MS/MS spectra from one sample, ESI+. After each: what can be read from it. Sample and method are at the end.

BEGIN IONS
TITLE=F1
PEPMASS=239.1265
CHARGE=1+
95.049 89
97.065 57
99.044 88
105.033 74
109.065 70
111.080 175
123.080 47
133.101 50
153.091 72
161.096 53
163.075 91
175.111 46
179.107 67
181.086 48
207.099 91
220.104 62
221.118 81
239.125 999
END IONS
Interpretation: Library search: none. No confident formula. Neutral losses: C2H4O2 to 179.107, CH2O2 + H2O to 175.111. Fragments with one fitting formula: 133.101 C10H13+. It comes off at 120 s.

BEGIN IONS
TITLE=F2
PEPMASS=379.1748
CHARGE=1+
95.049 32
99.044 38
107.085 28
133.065 49 C9H9O+
135.080 35
137.060 80 C8H9O2+
161.060 107 C10H9O2+
161.096 99 C11H13O+
163.075 999 C10H11O2+
164.079 109
167.070 277 C9H11O3+
181.086 127 C10H13O3+
189.091 524 C12H13O2+
190.094 78
193.086 798 C11H13O3+
194.089 106
207.102 154 C12H15O3+
379.172 180 C20H27O7+ precursor
END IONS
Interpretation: Ion formula probably C20H27O7+. This ion alone may not settle the call. Confidence 0.78. It comes off at 118 s.

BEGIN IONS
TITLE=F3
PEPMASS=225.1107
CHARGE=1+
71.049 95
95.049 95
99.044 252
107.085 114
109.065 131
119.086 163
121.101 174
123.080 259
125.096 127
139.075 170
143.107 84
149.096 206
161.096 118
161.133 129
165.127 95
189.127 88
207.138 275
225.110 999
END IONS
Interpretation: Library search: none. No confident formula. Fragments with one fitting formula: 119.086 C9H11+, 107.085 C8H11+, 71.049 C4H7O+. It comes off at 117 s.

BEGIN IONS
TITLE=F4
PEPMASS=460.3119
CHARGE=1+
87.044 50 C4H7O2+
89.060 999 C4H9O2+
90.063 34
103.039 32
123.044 30
133.086 724 C6H13O3+
134.089 43
155.070 23
177.112 243 C8H17O4+
205.047 33
221.138 42 C10H21O5+
247.060 21
283.174 23
327.199 24
415.254 234 C18H39O10+ loss of C2H7N
416.258 47
447.347 31
460.312 76 C20H46NO10+ precursor
END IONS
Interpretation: [M+NH4]+ of C20H42O10; best candidate, uncertain: PEG-10EO, CCOCCOCCOCCOCCOCCOCCOCCOCCOCCO. Class: Organooxygen compounds. Confidence 0.54. It comes off at 114 s.
Chance of each structure for C20H42O10 [M+NH4]+: PEG-10EO, CCOCCOCCOCCOCCOCCOCCOCCOCCOCCO 54%; something else 46%

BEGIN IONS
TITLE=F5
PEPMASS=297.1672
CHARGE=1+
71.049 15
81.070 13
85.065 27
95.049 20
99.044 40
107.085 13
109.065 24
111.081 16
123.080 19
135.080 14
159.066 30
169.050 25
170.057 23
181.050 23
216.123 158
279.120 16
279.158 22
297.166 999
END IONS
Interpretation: Ion formula probably C14H26NaO5+. It comes off at 113 s.

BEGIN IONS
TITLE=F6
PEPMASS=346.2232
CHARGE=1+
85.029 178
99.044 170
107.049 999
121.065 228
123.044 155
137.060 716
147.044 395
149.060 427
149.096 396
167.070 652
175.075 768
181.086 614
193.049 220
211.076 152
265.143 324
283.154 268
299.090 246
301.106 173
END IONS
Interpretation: Likely calcium adduct ion: CaC12H35N4O3Na+. Confidence 0.51. It comes off at 116 s.

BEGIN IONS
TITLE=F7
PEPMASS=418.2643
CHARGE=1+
59.050 25
69.034 33
73.029 41 C3H5O2+
73.065 34
87.044 999 C4H7O2+
88.047 44
89.060 204 C4H9O2+
95.049 53 C6H7O+
113.060 108 C6H9O2+
131.070 144 C6H11O3+
133.086 127 C6H13O3+
157.086 30
175.097 95 C8H15O4+
177.112 24
219.122 26
231.060 178
232.064 27
351.201 44 C16H31O8+ loss of CH9NO2
END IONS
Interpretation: Tentatively COC(O)COCCOCCOCCOCCOCCOCCOCCO or a related isomer (C17H36O10, [M+NH4]+). Confidence 0.50. It comes off at 112 s.
Chance of each structure for C17H36O10 [M+NH4]+: COC(O)COCCOCCOCCOCCOCCOCCOCCO 17%; something else 83%

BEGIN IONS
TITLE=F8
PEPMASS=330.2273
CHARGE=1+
76.076 91 C3H10NO+
81.070 95 C6H9+
84.081 45 C5H10N+
95.086 44 C7H11+
99.044 50 C5H7O2+
102.091 43 C5H12NO+
107.049 52 C7H7O+
115.039 54 C5H7O3+
116.107 999 C6H14NO+
117.110 58
123.081 40
123.117 267 C9H15+
125.060 49 C7H9O2+
137.060 65 C8H9O2+
149.096 40 C10H13O+
163.075 111 C10H11O2+
209.117 68
330.227 424 C17H32NO5+ precursor
END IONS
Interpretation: C17H32NO5+; most likely C17H31NO5 as [M+H]+. No structure assigned. Class: Fatty Acyls. Confidence 0.89. It comes off at 115 s.
Chance of each structure for C17H31NO5 [M+H]+: COCCN1C(C)(C)CC(OC(=O)CCCC(=O)O)CC1(C)C (in silico) 9%; COCCN1C(C)(C)CC(OC(=O)CCC(=O)OC)CC1(C)C (in silico) 6%; something else 85%

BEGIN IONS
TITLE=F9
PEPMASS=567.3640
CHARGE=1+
84.081 206 C5H10N+
123.117 231 C9H15+
137.060 256 C8H9O2+
145.050 128 C6H9O4+
145.086 624 C7H13O3+
147.044 161 C9H7O2+
167.070 135 C9H11O3+
179.070 215 C10H11O3+
202.107 999 C9H16NO4+
203.070 156 C12H11O3+
267.156 116 C10H23N2O6+
281.135 292 C10H21N2O7+
283.151 228 C10H23N2O7+
307.115 122 C11H19N2O8+
309.131 129 C11H21N2O8+
323.146 329 C12H23N2O8+
485.286 182 C24H41N2O8+ loss of C6H10
567.364 319 C30H51N2O8+ precursor
END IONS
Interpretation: C30H51N2O8+; most likely C30H50N2O8 as [M+H]+. No structure assigned. A better scan would help confirm this. Confidence 0.83. It comes off at 115 s.

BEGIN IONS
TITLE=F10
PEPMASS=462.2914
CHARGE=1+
85.028 107 C4H5O2+
87.044 999 C4H7O2+
89.060 371 C4H9O2+
95.049 82 C6H7O+
103.039 107 C4H7O3+
113.060 162 C6H9O2+
123.116 84 C9H15+
127.039 132 C6H7O3+
131.070 163 C6H11O3+
133.086 177 C6H13O3+
137.060 174 C8H9O2+
145.050 101 C6H9O4+
159.065 82 C7H11O4+
191.070 136 C11H11O3+
209.080 190 C11H13O4+
216.123 236 C10H18NO4+
217.127 191
297.111 76
END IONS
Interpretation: Ion formula probably C19H44NO11+. Confidence 0.75. It comes off at 117 s.

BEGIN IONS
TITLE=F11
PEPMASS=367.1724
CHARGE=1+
95.049 18 C6H7O+
97.065 17 C6H9O+
99.044 30 C5H7O2+
107.086 19 C8H11+
123.080 20
125.096 24
127.075 18 C7H11O2+
165.091 21 C10H13O2+
167.034 33 C8H7O4+
168.037 27
179.070 17 C10H11O3+
207.065 25
208.069 38
243.054 20
309.167 23 C15H26NaO5+ loss of C2H2O2
349.162 50 C17H26NaO6+ loss of H2O
349.200 23
367.172 999 C17H28NaO7+ precursor
END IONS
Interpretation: C17H28NaO7+; most likely C17H28O7 as [M+Na]+. No structure assigned. Confidence 0.76. It comes off at 113 s.

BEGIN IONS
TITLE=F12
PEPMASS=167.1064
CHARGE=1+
79.054 148 C6H7+ loss of C4H8O2
81.070 237 C6H9+ loss of C4H6O2
84.960 549
85.065 999 C5H9O+ loss of C5H6O
91.054 81 C7H7+ loss of C3H8O2
93.070 182 C7H9+ loss of C3H6O2
95.049 76 C6H7O+ loss of C4H8O
95.085 105 C7H11+ loss of C3H4O2
102.970 111
107.085 459 C8H11+ loss of C2H4O2
109.065 900 C7H9O+ loss of C3H6O
121.101 373
123.080 196
125.096 269
131.085 162 C10H11+ loss of 2 H2O
149.096 279 C10H13O+ loss of H2O
161.012 105
167.106 333 C10H15O2+ precursor
END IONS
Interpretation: C10H15O2+; most likely C10H14O2 as [M+H]+. No structure assigned. Confidence 0.82. It comes off at 120 s.

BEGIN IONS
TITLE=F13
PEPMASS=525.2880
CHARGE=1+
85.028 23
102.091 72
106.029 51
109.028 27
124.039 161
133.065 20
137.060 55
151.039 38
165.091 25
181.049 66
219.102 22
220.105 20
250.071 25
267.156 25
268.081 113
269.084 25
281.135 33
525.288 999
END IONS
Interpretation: Ion formula probably C24H45O12+. A better scan would help confirm this. It comes off at 122 s.

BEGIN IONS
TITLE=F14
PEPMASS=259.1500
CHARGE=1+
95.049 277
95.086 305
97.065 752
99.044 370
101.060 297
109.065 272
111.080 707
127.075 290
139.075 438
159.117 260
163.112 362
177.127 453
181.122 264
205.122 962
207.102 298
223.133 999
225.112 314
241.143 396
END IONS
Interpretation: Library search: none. No confident formula. Fragments with one fitting formula: 159.117 C12H15+, 95.086 C7H11+. It comes off at 114 s.

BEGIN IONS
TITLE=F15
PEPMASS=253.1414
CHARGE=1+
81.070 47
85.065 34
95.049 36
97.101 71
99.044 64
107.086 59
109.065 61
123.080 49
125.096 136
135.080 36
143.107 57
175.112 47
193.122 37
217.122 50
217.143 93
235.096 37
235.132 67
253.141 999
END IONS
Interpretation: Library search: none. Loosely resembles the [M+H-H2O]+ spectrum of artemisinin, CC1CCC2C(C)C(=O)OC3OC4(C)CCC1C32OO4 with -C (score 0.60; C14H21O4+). Ranked ion formulas (unconfirmed): C12H22NaO4+, score 0.11. Fragments with one fitting formula: 107.086 C8H11+, 97.101 C7H13+, 81.070 C6H9+. It comes off at 118 s.

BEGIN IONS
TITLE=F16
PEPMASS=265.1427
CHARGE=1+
95.049 116 C6H7O+
99.044 132 C5H7O2+
111.044 213 C6H7O2+
119.086 110 C9H11+
145.101 103 C11H13+
147.080 142 C10H11O+
159.081 117 C11H11O+
159.117 113 C12H15+
175.075 159 C11H11O2+ loss of C4H10O2
187.112 114 C13H15O+ loss of C2H6O3
193.086 243 C11H13O3+ loss of C4H8O
199.064 311
217.075 172
225.043 104
243.054 640
247.133 122 C15H19O3+ loss of H2O
261.064 175
265.142 999 C15H21O4+ precursor
END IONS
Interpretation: Ion formula C15H21O4+; adduct and structure open. A better scan would help confirm this. Confidence 0.97. It comes off at 112 s.

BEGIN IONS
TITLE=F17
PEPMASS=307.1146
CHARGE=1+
71.049 54 C4H7O+
99.044 115 C5H7O2+
101.060 190 C5H9O2+
107.085 52 C8H11+
123.080 60
125.096 73
143.107 106 C8H15O2+
149.096 189 C10H13O+
153.091 88 C9H13O2+
167.107 56 C10H15O2+
207.138 484
208.141 96
225.149 267
226.152 59
243.054 102
243.159 136
275.088 60 C13H16NaO5+ loss of CH4O
307.114 999 C14H20NaO6+ precursor
END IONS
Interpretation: Ion formula probably C14H20NaO6+. This ion alone may not settle the call. Confidence 0.68. It comes off at 113 s.

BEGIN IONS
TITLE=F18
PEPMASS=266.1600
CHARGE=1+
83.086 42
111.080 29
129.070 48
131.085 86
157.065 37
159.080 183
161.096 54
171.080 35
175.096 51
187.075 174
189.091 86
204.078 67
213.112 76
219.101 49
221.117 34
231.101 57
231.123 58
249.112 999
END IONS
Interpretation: Ion formula C11H24NO6+; adduct and structure open. Some main peaks are unassigned, so the spectrum may be mixed. It comes off at 119 s.

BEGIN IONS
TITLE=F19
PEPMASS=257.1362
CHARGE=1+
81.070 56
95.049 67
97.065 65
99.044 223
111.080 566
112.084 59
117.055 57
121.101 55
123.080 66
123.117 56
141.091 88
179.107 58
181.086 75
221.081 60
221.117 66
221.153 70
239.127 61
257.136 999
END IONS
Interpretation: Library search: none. Ranked ion formulas (unconfirmed): C11H22NaO5+, score 0.22. Fragments with one fitting formula: 117.055 C5H9O3+, 81.070 C6H9+. It comes off at 119 s.

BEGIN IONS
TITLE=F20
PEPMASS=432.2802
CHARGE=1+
73.065 12
87.044 50 C4H7O2+
89.060 999 C4H9O2+ (piece *CCOCCO)
90.063 35
131.070 21
133.086 599 C6H13O3+ (piece *CCOCCOCCO)
134.089 39
177.112 169 C8H17O4+ (piece *CCOCCOCCOCCO)
178.115 14
221.139 30
327.200 14
371.227 11
415.254 113 C18H39O10+ loss of NH3
416.257 25
END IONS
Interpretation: Likely Nonaethylene glycol, OCCOCCOCCOCCOCCOCCOCCOCCOCCO (C18H38O10, [M+NH4]+). Class: Organooxygen compounds. Confidence 0.88. It comes off at 114 s.
Chance of each structure for C18H38O10 [M+NH4]+: Nonaethylene glycol, OCCOCCOCCOCCOCCOCCOCCOCCOCCO 88%; something else 12%

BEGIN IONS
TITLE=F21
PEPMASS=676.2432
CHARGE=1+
81.034 18
85.028 22
97.028 15
109.028 18
125.060 25
127.039 19
151.039 999 C8H7O3+
152.042 72
153.055 40 C8H9O3+
169.050 145 C8H9O4+
181.049 46 C9H9O4+
185.081 178 C9H13O4+
186.084 18
253.070 13
275.091 17
295.081 70 C14H15O7+
313.091 92 C14H17O8+
314.094 13
END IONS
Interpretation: C29H42NO17+; most likely C29H38O17 as [M+NH4]+. No structure assigned. Class: Tannins. Confidence 0.89. It comes off at 121 s.

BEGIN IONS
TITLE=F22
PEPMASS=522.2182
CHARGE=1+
57.034 365 C3H5O+
85.028 63 C4H5O2+
89.060 114 C4H9O2+
97.028 54 C5H5O2+
127.039 32
133.086 56 C6H13O3+
137.060 51 C8H9O2+
145.050 32
151.039 39
163.075 36
181.049 75 C9H9O4+
211.096 999 C11H15O4+
212.100 109
219.101 53 C13H15O3+
249.112 50 C14H17O4+
267.156 191
279.120 66
447.348 34
END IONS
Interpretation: Ion formula probably C22H36NO13+. Confidence 0.53. It comes off at 119 s.

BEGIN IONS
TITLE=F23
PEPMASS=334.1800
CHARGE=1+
80.026 31
81.070 55 C6H9+
99.044 26
109.065 17
115.039 43 C5H7O3+
120.057 999 C5H11ClN+
121.061 50
123.081 16
123.117 169 C9H15+
124.120 18
125.096 23
137.060 18
146.073 30
167.070 21
170.057 16
221.117 16
299.148 19
334.177 139 C16H29ClNO4+ precursor
END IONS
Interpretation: Ion formula probably C16H29ClNO4+. A better scan would help confirm this. Confidence 0.62. It comes off at 120 s.

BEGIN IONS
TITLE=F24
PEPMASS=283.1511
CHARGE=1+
81.070 23 C6H9+
95.049 19 C6H7O+
95.086 10
99.044 46 C5H7O2+
109.065 13 C7H9O+
123.080 12
123.117 30 C9H15+
145.049 16 C6H9O4+
165.091 10
183.101 11
202.107 52
205.122 16 C13H17O2+ loss of H7NaO3
207.102 10
243.146 37
247.132 25
265.141 311 C13H22NaO4+ loss of H2O
266.144 46
283.151 999 C13H24NaO5+ precursor
END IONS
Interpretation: C13H24NaO5+; most likely C13H24O5 as [M+Na]+. No structure assigned. Confidence 0.74. It comes off at 113 s.

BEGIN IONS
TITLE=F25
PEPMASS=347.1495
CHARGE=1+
95.049 321 C6H7O+
99.044 371 C5H7O2+
107.049 289 C7H7O+
121.065 340 C8H9O+
123.044 630 C7H7O2+
125.060 343 C7H9O2+
125.096 290
137.060 790 C8H9O2+
139.039 329 C7H7O3+
147.044 579 C9H7O2+
149.060 498 C9H9O2+
151.039 971 C8H7O3+
167.070 857 C9H11O3+
175.075 999 C11H11O2+
181.086 808 C10H13O3+
195.065 477 C10H11O4+
209.117 849 C12H17O3+
293.174 274
END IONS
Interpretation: C19H23O6+; most likely C19H22O6 as [M+H]+. No structure assigned. Confidence 0.90. It comes off at 117 s.

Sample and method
Sample origin: Homo sapiens
MS platform: Q Exactive
Run details: material: arm skin swab; extract: ethanol-water (9:1); method: C18 reverse phase, positive ESI, Q Exactive; time: day 6
Tags: SEED, untargeted metabolomics, fecal
